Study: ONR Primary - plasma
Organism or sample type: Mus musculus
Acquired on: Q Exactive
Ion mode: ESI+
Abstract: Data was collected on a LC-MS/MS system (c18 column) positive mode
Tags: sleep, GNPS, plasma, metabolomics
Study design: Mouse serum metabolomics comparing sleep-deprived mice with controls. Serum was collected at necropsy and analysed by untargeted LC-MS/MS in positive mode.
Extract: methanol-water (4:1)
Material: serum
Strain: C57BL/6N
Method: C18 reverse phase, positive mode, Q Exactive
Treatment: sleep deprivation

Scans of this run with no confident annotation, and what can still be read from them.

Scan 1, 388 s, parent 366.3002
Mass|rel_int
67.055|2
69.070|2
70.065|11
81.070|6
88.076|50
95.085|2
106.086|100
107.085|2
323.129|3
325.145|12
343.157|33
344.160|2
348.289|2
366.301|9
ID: Tentatively the lipid FA 18:3 amide of diethanolamine (C22H39NO3, [M+H]+). (p = 0.63)

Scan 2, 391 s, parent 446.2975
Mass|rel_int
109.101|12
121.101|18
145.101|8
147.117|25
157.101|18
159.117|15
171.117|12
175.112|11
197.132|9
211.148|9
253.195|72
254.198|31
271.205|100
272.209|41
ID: Ion C27H41O5+, likely [M+H]+ of C27H40O5; structure open. What was isolated is the M+1 isotope of that ion. (p = 0.86)

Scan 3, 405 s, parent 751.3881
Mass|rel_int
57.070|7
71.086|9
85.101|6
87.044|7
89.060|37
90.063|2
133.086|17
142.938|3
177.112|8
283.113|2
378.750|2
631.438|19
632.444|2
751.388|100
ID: Low-mass fragments fit 133.086 C6H13O3+, 89.060 C4H9O2+, 71.086 C5H11+. Possible markers: 133.086 (polyethylene glycol unit), 89.060 (polyethylene glycol unit).

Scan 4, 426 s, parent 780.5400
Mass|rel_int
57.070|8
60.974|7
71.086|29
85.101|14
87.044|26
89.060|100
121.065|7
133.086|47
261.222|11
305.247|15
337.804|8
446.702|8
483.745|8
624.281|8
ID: Low-mass fragments fit 133.086 C6H13O3+, 89.060 C4H9O2+, 71.086 C5H11+. Possible markers: 133.086 (polyethylene glycol unit), 89.060 (polyethylene glycol unit).

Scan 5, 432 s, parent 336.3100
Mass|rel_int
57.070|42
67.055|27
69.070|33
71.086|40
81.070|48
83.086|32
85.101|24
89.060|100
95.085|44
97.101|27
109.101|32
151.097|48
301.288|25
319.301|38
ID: [M+NH4]+ of C18H38O4; probably Triethylene Glycol Monododecyl Ether, CCCCCCCCCCCCOCCOCCOCCO or a near isomer. (p = 0.72).
Possible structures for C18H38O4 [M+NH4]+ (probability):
Triethylene Glycol Monododecyl Ether, CCCCCCCCCCCCOCCOCCOCCO, p=0.44
none of these, p=0.56

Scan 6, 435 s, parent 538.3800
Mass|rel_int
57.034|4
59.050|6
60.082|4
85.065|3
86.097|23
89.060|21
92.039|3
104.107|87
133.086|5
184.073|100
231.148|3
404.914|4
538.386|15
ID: Low-mass fragments fit 104.107 C5H14NO+, 89.060 C4H9O2+, 86.097 C5H12N+. Possible markers: 104.107 (choline), 89.060 (polyethylene glycol unit).

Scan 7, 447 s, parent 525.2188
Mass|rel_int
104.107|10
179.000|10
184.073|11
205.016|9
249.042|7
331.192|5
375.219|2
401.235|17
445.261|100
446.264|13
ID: Losses from the precursor: SO3 to 445.261. Low-mass fragments fit 104.107 C5H14NO+.

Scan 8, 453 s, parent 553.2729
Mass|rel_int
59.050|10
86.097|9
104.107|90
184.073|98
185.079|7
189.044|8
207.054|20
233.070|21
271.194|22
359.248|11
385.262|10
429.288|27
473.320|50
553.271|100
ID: Low-mass fragments fit 104.107 C5H14NO+, 86.097 C5H12N+, 59.050 C3H7O+. Possible markers: 104.107 (choline).

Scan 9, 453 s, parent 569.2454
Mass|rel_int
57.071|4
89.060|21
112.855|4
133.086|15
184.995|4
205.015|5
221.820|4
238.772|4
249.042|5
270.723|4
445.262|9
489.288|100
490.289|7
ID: Losses from the precursor: SO3 to 489.288. Low-mass fragments fit 133.086 C6H13O3+, 89.060 C4H9O2+. Possible markers: 89.060 (polyethylene glycol unit).

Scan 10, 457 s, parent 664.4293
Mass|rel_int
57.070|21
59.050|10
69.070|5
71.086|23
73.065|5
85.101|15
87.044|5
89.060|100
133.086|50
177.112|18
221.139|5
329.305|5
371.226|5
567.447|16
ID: Tentative composition C30H66NO12S+. (p = 0.50).
Possible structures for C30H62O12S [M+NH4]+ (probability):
CCCCCCCCCCCCCCOCCOCCOCCOCCOCCOCCOCCOCCOS(=O)(=O)O, p=0.45
none of these, p=0.55

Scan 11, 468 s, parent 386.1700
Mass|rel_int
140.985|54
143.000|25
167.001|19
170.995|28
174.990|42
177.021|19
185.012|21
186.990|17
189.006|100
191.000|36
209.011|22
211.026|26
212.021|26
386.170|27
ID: Reads as metal adduct ion. (p = 0.56)

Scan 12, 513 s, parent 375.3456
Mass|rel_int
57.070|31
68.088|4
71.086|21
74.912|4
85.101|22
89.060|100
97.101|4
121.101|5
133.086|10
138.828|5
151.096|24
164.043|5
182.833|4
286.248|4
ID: [M+H]+ of C22H46O4; a weak lead is 1-[2-[2-(2-butoxyethoxy)ethoxy]ethoxy]dodecane, CCCCCCCCCCCCOCCOCCOCCOCCCC or something close to it. (p = 0.60).
Possible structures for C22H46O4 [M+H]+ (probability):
1-[2-[2-(2-butoxyethoxy)ethoxy]ethoxy]dodecane, CCCCCCCCCCCCOCCOCCOCCOCCCC, p=0.60
2-[2-(2-hexadecoxyethoxy)ethoxy]ethanol, CCCCCCCCCCCCCCCCOCCOCCOCCO, p=0.09
none of these, p=0.31

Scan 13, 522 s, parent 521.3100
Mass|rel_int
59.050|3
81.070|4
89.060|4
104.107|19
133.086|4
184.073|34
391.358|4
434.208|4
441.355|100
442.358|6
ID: Losses from the precursor: SO3 to 441.355. Low-mass fragments fit 104.107 C5H14NO+. Possible markers: 104.107 (choline).

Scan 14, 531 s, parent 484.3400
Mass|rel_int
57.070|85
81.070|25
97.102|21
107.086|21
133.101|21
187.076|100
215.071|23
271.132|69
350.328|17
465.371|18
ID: Low-mass fragments fit 97.102 C7H13+, 81.070 C6H9+, 57.070 C4H9+. Tentative formulas, best first: C30H46NO4+, score 0.28.

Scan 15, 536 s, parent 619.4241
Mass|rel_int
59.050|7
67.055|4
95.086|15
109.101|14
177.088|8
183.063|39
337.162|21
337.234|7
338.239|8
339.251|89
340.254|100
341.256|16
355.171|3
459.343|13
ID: Low-mass fragments fit 109.101 C8H13+, 95.086 C7H11+, 59.050 C3H7O+.

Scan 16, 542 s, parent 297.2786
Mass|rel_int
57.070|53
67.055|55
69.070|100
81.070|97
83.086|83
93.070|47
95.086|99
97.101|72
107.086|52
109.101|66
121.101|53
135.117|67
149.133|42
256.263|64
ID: Tentatively the lipid FA 18:1 methyl ester (C19H36O2, [M+H]+). (p = 0.64)
